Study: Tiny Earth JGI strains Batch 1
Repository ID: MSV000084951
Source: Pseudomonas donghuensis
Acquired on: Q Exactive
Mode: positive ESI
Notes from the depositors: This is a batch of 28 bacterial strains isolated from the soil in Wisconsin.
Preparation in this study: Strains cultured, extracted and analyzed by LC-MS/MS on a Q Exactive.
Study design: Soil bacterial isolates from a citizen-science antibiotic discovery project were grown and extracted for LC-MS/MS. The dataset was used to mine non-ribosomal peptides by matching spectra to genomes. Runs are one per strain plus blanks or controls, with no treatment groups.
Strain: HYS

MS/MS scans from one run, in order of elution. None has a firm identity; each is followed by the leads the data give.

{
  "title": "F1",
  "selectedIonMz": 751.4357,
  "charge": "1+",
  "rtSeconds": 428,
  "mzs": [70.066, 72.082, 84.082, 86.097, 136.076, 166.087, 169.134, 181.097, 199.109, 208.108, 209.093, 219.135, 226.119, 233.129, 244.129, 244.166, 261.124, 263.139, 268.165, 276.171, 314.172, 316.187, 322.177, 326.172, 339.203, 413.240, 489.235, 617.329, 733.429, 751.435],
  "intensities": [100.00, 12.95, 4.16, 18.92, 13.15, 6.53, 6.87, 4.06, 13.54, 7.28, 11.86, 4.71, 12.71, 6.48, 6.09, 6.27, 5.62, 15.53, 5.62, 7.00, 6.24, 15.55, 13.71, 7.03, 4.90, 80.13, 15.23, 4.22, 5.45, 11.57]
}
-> Ion C35H59N8O10+, likely [M+H]+ of C35H58N8O10; structure open. Class: Polypeptides.
Fragment ions: 751.435 C35H59N8O10+ (precursor) | 733.429 C35H57N8O9+ | 617.329 C25H45N8O10+ | 489.235 C24H33N4O7+ | 339.203 C15H31O8+ | 326.172 C15H24N3O5+ | 322.177 C16H24N3O4+ | 314.172 C14H24N3O5+ | 263.139 C14H19N2O3+ | 261.124 C14H17N2O3+ | 244.166 C11H22N3O3+ | 233.129 C13H17N2O2+ | 226.119 C10H16N3O3+ | 219.135 C9H19N2O4+ | 209.093 C10H13N2O3+ | 208.108 C10H14N3O2+ | 199.109 C9H15N2O3+ | 181.097 C9H13N2O2+ | 169.134 C9H17N2O+ | 166.087 C9H12NO2+ | 136.076 C8H10NO+ | 86.097 C5H12N+ | 84.082 C5H10N+ | 72.082 C4H10N+ | 70.066 C4H8N+

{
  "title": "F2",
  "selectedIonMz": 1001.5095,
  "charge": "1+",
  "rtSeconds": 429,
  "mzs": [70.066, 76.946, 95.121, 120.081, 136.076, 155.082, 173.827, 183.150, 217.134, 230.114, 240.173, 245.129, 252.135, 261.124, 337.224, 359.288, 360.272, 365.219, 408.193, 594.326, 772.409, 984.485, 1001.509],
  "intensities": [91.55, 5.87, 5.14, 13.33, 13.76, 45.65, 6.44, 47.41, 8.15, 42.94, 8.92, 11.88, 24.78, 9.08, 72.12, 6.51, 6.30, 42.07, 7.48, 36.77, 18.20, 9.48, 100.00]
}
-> Tentatively CCC(C)C(NC(=O)C1CCCN1C(=O)CNC(=O)C1CCCN1C(=O)C(Cc1ccccc1)NC(=O)C1CCCN1C(=O)C(N)Cc1ccc(O)cc1)C(=O)N1CCCC1C(=O)NC(CC(N)=O)C(=O)O or a related isomer (C50H68N10O12, [M+H]+).
Fragment ions: 1001.509 C50H69N10O12+ (precursor) | 984.485 C50H66N9O12+ | 408.193 C23H26N3O4+ | 359.288 C15H35N8O2+ | 261.124 C14H17N2O3+ | 252.135 C12H18N3O3+ | 245.129 C14H17N2O2+ | 230.114 C9H16N3O4+ | 217.134 C13H17N2O+ | 183.150 C10H19N2O+ | 155.082 C7H11N2O2+ | 136.076 C8H10NO+ | 120.081 C8H10N+ | 70.066 C4H8N+

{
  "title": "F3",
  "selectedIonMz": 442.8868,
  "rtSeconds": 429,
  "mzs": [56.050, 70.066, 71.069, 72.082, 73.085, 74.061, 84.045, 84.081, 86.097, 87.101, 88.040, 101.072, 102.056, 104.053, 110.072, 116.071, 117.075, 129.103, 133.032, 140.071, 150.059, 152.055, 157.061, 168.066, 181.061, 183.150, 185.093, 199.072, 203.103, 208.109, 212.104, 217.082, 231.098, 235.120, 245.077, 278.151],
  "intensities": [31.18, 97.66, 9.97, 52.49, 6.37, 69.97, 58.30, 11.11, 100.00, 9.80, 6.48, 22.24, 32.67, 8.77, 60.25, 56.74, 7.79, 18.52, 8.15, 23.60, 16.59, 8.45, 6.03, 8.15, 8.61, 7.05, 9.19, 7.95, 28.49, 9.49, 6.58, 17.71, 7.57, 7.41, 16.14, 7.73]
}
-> By mass alone: 168.066 C8H10NO3+, 157.061 C6H9N2O3+, 140.071 C7H10NO2+, 129.103 C6H13N2O+, 116.071 C5H10NO2+, 110.072 C5H8N3+, 102.056 C4H8NO2+, 101.072 C4H9N2O+, 88.040 C3H6NO2+, 86.097 C5H12N+, 84.081 C5H10N+, 84.045 C4H6NO+. Possible markers: 110.072 (histidine immonium), 86.097 (leucine or isoleucine immonium), 84.045 (glutamate or glutamine fragment).

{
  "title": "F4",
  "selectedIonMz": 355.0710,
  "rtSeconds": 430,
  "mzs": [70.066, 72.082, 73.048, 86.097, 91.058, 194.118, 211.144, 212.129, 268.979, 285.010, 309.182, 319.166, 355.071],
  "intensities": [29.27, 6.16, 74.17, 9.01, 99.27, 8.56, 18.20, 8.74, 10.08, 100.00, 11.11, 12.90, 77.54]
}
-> Likely siloxane background ion.

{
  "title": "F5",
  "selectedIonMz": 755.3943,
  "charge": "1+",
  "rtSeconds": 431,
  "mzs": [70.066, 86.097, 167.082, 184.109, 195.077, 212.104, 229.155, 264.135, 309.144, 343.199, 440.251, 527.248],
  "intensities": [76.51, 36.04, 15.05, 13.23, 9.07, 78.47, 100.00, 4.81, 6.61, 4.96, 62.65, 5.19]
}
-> Ion C33H55N8O12+, likely [M+H]+ of C33H54N8O12; structure open.
Fragment ions: 527.248 C22H35N6O9+ | 343.199 C15H27N4O5+ | 264.135 C13H18N3O3+ | 229.155 C11H21N2O3+ | 212.104 C9H14N3O3+ | 195.077 C9H11N2O3+ | 184.109 C8H14N3O2+ | 167.082 C8H11N2O2+ | 86.097 C5H12N+ | 70.066 C4H8N+

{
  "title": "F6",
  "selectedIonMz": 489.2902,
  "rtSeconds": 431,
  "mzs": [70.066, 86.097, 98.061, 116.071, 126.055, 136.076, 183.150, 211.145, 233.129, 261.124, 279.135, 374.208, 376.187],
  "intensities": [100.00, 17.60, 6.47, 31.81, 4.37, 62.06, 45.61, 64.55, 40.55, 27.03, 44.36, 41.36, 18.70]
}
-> By mass alone: 136.076 C8H10NO+, 116.071 C5H10NO2+, 98.061 C5H8NO+, 86.097 C5H12N+. Possible markers: 136.076 (tyrosine immonium), 86.097 (leucine or isoleucine immonium).

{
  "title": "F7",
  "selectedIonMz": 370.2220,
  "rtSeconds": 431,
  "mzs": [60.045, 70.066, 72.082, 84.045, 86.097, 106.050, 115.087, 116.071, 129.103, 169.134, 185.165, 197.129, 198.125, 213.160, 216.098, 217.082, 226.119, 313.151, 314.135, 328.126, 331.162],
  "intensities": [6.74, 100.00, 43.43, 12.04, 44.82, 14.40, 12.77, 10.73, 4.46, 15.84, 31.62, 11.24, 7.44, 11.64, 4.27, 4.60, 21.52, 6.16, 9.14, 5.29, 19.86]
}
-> By mass alone: 169.134 C9H17N2O+, 116.071 C5H10NO2+, 115.087 C5H11N2O+, 106.050 C3H8NO3+, 86.097 C5H12N+. Possible markers: 86.097 (leucine or isoleucine immonium).

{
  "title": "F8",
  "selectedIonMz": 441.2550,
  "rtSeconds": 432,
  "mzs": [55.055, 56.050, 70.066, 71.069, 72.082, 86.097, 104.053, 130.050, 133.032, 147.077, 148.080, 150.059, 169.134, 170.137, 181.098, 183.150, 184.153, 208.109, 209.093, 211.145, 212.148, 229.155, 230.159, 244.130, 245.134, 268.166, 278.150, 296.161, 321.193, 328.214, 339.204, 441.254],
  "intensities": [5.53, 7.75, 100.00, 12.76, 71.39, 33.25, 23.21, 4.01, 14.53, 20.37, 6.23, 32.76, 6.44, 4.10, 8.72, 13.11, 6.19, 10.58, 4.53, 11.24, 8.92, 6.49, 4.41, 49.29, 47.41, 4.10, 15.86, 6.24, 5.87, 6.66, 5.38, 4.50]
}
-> Best ion formula, uncertain: C20H34N5O6+. The selected precursor is its M+1 isotope peak.
